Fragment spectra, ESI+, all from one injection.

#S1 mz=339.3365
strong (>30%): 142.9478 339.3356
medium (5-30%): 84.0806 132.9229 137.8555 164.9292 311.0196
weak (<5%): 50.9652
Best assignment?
Best ion formula, uncertain: C21H43N2O+. This ion alone may not settle the call.

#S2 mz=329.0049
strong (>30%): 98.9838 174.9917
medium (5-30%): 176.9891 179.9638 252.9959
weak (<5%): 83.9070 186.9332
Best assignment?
Best ion formula, uncertain: C9H19Cl3O4P+. The selected precursor is its M+2 isotope peak. Confidence 0.78.

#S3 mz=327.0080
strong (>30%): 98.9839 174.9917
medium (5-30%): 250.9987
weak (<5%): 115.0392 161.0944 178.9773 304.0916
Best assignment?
Best ion formula, uncertain: C9H19Cl3O4P+. Confidence 0.80.
Structure candidates for C9H18Cl3O4P [M+H]+, most likely first: Tris(2-chloropropyl) phosphate, CC(Cl)COP(=O)(OCC(C)Cl)OCC(C)Cl, p=0.39 | Tris(1-chloro-2-propyl)phosphate, CC(CCl)OP(=O)(OC(C)CCl)OC(C)CCl, p=0.17 | bis(1-chloropropan-2-yl) 2-chloropropyl phosphate, CC(Cl)COP(=O)(OC(C)CCl)OC(C)CCl, p=0.06 | 1-chloropropan-2-yl bis(2-chloropropyl) phosphate, CC(Cl)COP(=O)(OCC(C)Cl)OC(C)CCl, p=0.04 | Tris(3-chloropropyl) phosphate, O=P(OCCCCl)(OCCCCl)OCCCCl, p=0.04 | not listed, p=0.30

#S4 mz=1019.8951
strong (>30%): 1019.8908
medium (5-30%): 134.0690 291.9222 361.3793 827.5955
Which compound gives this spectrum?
Composition C65H120NaO6+; not identified further. This ion alone may not settle the call.

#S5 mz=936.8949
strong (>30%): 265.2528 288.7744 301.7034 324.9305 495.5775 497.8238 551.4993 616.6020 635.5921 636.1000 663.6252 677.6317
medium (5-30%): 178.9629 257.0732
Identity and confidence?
Composition C59H118NO6+; not identified further.

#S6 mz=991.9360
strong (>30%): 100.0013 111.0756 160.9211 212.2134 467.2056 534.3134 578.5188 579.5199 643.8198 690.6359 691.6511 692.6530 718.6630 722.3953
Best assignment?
Composition C62H123N2O6+; not identified further. This ion alone may not settle the call.

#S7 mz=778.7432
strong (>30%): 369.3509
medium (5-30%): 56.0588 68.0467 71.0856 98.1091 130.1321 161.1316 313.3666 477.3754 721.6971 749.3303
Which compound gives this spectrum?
Tentatively CCCCCC=CCC=CCCCCCCCCCCCCCC(=O)OC1CCC2(C)C(=CCC3C2CCC2(C)C(C(C)CCC(CC)C(C)C)CCC32)C1 or a related isomer (C53H92O2, [M+NH4]+). Confidence 0.51.
Peak formulas, by exact mass: 369.3509 C27H45+ | 161.1316 C12H17+ | 71.0856 C5H11+

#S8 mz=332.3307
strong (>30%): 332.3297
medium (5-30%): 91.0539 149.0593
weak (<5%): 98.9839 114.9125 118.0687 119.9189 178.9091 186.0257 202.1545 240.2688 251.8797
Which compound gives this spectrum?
Best ion formula, uncertain: C23H42N+.

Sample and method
Sample origin: Homo sapiens
Acquired on: Thermo Q Exactive Orbitrap
Genotype: THEM6 overexpression
Strain: CWR22res
Extract: butanol-methanol 1:1
Material: prostate cancer cells
Sample: chromatography: Reversed phase; Acquity CSH C18 (100 x 2.1mm, 1.7um); condition: CWR22res_T6_OE
Study: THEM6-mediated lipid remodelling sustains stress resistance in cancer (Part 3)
